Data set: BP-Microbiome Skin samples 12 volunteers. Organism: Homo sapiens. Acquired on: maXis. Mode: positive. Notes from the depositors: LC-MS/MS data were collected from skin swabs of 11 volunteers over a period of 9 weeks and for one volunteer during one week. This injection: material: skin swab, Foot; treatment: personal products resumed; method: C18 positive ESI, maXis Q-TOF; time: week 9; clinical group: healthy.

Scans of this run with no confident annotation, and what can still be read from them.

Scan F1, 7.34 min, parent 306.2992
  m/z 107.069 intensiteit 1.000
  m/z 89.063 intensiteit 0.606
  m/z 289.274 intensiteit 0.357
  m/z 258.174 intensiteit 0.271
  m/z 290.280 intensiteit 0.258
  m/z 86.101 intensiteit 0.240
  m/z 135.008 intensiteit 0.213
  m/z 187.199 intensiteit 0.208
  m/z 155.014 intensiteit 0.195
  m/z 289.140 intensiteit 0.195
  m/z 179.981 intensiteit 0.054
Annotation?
Ion formula probably C17H40NO3+. Another ion of the same compound would help confirm this.

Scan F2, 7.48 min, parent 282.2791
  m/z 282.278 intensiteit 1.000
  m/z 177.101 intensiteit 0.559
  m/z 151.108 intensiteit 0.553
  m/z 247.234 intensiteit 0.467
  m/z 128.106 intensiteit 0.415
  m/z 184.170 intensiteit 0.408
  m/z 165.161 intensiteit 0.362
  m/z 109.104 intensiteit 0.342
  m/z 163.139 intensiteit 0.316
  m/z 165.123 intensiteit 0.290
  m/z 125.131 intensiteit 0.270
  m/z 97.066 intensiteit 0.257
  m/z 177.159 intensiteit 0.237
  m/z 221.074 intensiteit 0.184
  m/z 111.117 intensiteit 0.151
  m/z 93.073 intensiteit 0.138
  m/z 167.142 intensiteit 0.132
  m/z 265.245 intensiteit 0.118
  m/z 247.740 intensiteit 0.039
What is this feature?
The ion is C18H36NO+. This scan alone may not settle the call. Much of the strong signal is not assigned to this ion.

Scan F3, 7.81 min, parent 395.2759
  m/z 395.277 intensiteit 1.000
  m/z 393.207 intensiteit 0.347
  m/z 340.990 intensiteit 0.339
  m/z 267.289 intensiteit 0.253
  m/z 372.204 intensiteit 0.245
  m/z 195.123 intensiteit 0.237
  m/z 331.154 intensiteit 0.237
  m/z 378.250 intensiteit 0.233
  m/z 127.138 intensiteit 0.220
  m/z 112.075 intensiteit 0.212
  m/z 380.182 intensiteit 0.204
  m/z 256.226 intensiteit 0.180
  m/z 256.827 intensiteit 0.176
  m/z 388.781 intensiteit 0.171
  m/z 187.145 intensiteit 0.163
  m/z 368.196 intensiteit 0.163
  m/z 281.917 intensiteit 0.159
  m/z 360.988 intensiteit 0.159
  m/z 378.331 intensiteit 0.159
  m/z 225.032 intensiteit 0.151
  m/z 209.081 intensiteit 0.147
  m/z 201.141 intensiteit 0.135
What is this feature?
Ion formula probably C21H40NaO5+. Another ion of the same compound would help confirm this. Much of the strong signal is not assigned to this ion.

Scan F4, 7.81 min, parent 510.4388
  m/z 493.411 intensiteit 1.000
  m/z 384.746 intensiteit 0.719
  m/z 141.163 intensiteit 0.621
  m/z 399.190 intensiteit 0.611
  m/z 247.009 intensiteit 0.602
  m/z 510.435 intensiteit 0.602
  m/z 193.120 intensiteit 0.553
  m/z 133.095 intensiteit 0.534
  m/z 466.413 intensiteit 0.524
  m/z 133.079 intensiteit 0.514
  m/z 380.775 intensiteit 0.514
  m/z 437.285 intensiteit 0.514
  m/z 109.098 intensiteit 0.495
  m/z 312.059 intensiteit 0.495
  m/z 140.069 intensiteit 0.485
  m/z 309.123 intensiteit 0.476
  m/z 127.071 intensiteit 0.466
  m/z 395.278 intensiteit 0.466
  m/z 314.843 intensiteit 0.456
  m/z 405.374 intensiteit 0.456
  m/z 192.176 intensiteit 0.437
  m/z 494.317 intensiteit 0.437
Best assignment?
The ion is C27H60NO7+. This scan alone may not settle the call. Much of the strong signal is not assigned to this ion.

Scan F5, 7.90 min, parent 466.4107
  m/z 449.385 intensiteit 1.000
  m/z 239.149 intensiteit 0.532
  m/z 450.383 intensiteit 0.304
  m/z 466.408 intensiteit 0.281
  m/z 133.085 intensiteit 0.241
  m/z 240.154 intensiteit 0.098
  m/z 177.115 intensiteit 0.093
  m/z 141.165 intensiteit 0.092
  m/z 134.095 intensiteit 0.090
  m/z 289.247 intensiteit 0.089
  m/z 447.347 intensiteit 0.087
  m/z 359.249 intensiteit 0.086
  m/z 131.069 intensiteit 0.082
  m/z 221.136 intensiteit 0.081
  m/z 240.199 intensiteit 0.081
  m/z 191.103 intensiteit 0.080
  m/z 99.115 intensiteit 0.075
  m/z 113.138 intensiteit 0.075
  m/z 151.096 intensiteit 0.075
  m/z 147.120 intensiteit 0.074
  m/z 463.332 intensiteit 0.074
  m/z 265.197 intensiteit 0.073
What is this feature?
Likely formula C25H52O6 ([M+NH4]+, ion C25H56NO6+). This scan alone may not settle the call.
Chance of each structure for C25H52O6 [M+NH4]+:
- 0.35 CCCCCCCCCCCCCCCOCCOCCOCCOCCOCCO
- 0.03 CC(C)CCCC(C)CCCC(C)CCOCCOCCOCCOCCOCCO
- 0.62 not listed
Peaks:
- 466.408 C25H56NO6+ precursor
- 449.385 C25H53O6+ loss of NH3
- 239.149 C10H23O6+
- 151.096 C6H15O4+
- 141.165 C10H21+
- 99.115 C7H15+

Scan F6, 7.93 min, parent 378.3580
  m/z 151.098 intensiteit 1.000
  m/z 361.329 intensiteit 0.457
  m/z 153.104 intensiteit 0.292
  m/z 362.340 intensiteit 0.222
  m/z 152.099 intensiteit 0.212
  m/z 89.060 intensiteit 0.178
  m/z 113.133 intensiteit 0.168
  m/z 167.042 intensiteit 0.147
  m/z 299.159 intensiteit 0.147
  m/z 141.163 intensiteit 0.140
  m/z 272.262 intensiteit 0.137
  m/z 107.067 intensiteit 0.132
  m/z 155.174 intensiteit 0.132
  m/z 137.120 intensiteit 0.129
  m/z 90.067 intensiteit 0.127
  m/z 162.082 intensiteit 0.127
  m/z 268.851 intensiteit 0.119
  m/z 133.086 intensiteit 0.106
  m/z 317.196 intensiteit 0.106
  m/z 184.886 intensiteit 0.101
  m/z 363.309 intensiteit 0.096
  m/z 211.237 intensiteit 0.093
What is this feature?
Ion formula probably C21H48NO4+.

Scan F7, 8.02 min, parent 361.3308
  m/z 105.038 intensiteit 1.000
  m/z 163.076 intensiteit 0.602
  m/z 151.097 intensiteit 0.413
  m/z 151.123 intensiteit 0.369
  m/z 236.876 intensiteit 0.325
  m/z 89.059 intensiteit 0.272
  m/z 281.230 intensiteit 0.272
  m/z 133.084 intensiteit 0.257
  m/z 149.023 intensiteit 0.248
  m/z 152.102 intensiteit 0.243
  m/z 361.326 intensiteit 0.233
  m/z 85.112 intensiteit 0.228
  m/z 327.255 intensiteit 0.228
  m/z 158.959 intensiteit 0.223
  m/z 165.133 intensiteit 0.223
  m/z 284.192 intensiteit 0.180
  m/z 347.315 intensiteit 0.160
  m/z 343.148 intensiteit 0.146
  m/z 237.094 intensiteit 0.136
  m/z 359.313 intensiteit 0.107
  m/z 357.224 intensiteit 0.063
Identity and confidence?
Ion formula probably C21H45O4+. This scan alone may not settle the call. Much of the strong signal is not assigned to this ion.

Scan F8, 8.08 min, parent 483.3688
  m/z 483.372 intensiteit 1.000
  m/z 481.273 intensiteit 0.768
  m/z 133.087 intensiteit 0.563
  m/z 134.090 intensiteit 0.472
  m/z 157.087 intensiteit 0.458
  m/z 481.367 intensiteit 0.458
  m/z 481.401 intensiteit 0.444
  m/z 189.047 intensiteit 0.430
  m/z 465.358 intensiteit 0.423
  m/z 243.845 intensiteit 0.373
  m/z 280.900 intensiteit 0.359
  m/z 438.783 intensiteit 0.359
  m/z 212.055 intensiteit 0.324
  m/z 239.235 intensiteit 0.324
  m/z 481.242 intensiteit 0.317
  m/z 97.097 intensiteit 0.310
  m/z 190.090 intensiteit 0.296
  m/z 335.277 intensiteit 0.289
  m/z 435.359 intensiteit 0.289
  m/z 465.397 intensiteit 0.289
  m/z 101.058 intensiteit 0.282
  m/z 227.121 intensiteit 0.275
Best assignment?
Ion formula probably C28H51O6+. Possibly formed in the source. Much of the strong signal is not assigned to this ion.

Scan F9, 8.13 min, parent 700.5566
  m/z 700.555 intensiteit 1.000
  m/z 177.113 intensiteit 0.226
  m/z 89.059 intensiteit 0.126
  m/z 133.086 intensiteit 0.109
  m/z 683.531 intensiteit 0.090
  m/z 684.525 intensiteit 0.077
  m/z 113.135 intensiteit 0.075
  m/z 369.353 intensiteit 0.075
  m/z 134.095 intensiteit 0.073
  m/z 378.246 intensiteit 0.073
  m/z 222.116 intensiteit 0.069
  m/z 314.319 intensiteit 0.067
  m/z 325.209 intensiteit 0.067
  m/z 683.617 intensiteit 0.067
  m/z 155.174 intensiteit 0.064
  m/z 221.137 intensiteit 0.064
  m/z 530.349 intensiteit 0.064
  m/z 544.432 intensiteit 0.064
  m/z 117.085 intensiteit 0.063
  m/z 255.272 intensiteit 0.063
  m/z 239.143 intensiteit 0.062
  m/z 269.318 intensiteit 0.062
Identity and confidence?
Ion formula probably C36H78NO11+.
Peaks:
- 700.555 C36H78NO11+ precursor
- 684.525 C35H74NO11+ loss of CH4
- 683.531 C36H75O11+ loss of NH3
- 530.349 C24H52NO11+
- 378.246 C18H36NO7+
- 369.353 C27H45+
- 269.318 C19H41+
- 239.143 C17H19O+
- 221.137 C10H21O5+
- 177.113 C8H17O4+
- 133.086 C6H13O3+
- 89.059 C4H9O2+

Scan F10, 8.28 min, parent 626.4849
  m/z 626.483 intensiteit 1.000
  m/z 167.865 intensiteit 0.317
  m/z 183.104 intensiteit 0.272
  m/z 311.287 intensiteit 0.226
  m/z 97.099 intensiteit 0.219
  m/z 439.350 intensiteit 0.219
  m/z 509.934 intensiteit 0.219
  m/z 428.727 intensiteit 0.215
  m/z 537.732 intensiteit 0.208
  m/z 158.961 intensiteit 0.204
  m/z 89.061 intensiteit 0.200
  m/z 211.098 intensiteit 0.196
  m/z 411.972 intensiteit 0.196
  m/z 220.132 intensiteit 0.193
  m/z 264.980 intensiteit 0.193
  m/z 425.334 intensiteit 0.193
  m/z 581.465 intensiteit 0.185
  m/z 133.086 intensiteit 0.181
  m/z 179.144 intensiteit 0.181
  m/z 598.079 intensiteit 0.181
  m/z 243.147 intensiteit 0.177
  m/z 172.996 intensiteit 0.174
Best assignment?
Ion formula probably C32H68NO10+. The call may need more than this one scan. Much of the strong signal is not assigned to this ion.

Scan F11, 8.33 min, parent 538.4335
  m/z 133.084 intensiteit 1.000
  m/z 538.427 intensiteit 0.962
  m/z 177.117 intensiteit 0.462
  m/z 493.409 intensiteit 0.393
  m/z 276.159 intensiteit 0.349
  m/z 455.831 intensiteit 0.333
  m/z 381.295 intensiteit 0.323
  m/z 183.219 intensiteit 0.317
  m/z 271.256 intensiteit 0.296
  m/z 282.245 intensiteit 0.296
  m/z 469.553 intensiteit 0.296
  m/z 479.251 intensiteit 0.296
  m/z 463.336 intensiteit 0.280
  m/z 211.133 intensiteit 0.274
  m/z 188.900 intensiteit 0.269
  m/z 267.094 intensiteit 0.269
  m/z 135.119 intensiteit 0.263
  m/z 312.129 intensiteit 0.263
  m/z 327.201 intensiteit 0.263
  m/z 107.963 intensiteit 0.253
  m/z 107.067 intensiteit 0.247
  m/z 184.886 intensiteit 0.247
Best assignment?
Mass differences fit CH3NO to 493.409. No formula scored well. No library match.

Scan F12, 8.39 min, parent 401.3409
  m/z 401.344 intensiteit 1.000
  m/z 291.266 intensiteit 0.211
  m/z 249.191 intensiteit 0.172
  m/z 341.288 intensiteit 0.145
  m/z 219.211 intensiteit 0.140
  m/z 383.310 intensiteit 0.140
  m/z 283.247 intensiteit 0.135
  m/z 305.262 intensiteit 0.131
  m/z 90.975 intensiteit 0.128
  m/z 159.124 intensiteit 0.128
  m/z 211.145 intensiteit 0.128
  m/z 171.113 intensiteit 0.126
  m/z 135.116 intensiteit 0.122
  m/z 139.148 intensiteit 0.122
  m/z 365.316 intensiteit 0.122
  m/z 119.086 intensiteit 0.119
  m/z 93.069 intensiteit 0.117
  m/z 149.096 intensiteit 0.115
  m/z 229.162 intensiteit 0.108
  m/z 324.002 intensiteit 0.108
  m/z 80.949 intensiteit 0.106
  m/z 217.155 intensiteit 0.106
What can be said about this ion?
Ion formula probably C27H45O2+.

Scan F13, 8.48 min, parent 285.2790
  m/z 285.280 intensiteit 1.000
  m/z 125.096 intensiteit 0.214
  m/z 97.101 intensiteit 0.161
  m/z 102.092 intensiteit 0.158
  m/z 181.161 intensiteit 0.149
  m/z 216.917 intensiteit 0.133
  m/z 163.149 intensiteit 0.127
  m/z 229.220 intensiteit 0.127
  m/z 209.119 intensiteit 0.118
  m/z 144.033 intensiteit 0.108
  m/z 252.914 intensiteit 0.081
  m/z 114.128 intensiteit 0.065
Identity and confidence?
Ion formula probably C18H37O2+.

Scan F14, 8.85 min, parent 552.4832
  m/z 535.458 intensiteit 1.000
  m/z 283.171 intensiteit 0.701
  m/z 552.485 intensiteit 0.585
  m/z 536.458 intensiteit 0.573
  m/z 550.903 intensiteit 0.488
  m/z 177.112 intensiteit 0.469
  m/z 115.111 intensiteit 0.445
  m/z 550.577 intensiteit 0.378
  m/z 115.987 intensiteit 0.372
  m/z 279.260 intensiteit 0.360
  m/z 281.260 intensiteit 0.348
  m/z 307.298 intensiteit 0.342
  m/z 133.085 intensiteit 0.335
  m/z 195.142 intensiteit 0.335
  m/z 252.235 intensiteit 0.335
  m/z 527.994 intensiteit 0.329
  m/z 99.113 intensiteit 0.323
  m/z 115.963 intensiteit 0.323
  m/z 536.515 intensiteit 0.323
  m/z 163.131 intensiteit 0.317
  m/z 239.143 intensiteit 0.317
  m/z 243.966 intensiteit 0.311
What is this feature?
Ion formula probably C30H66NO7+. This scan alone may not settle the call. Much of the strong signal is not assigned to this ion.

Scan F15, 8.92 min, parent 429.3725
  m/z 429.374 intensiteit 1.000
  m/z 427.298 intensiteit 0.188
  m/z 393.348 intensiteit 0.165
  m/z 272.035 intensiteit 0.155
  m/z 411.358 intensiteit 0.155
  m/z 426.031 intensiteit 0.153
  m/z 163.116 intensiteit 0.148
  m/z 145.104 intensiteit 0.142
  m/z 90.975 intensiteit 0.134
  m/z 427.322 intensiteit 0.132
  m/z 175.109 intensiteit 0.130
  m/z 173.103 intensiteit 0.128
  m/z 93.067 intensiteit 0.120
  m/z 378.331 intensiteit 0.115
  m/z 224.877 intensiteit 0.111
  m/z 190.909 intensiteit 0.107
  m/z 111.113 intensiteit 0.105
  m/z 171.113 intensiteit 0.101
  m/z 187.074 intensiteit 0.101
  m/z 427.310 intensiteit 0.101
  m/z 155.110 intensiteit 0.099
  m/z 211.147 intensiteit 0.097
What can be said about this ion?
Ion formula probably C29H49O2+. Much of the strong signal is not assigned to this ion.

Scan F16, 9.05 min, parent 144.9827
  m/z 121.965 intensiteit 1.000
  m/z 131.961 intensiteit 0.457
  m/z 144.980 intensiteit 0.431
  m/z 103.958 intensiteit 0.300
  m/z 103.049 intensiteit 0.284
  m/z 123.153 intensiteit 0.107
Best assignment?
Ion formula probably C5H2N2NaS+. This scan alone may not settle the call. Much of the strong signal is not assigned to this ion.

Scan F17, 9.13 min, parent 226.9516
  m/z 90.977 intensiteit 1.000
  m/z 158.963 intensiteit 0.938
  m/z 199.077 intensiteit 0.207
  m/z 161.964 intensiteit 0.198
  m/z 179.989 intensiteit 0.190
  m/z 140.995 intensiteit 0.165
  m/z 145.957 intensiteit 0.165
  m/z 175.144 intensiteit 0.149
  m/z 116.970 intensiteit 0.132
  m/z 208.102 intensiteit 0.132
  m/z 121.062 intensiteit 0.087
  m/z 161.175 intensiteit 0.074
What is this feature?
Likely inorganic or metal-containing ion.

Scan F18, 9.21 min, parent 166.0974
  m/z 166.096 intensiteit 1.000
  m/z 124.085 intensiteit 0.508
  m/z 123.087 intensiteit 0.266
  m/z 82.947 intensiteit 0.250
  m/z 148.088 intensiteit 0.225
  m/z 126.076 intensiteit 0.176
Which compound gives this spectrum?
Ion formula probably C8H12N3O+. This scan alone may not settle the call.

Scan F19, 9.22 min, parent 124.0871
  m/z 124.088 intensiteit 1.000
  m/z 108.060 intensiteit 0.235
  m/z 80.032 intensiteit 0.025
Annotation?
The ion is C6H10N3+. This scan alone may not settle the call.

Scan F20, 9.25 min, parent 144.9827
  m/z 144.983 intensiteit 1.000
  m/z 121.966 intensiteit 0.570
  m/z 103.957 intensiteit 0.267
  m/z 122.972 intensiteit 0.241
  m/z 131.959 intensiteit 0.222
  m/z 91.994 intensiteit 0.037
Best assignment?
Ion formula probably C5H2N2NaS+. This scan alone may not settle the call. Much of the strong signal is not assigned to this ion.

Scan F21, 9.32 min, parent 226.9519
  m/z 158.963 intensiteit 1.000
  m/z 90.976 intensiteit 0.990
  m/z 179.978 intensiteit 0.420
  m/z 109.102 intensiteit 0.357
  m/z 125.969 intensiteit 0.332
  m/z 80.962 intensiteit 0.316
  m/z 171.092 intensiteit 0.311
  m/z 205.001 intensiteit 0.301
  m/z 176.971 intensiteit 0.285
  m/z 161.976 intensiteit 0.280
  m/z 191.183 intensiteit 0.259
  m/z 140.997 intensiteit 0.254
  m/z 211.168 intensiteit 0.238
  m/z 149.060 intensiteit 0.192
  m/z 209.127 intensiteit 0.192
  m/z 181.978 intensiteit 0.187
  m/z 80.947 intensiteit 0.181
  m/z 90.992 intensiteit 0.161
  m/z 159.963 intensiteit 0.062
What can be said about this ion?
Probably not a sample metabolite as such: salt cluster ion, C3HO4F3Na3+. This scan alone may not settle the call.

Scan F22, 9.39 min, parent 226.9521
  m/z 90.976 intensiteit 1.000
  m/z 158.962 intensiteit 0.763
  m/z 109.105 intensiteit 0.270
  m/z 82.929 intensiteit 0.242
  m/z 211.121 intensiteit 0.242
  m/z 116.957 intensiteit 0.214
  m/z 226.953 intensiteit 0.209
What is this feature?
Probably not a sample metabolite as such: salt cluster ion, C3HO4F3Na3+. This scan alone may not settle the call.
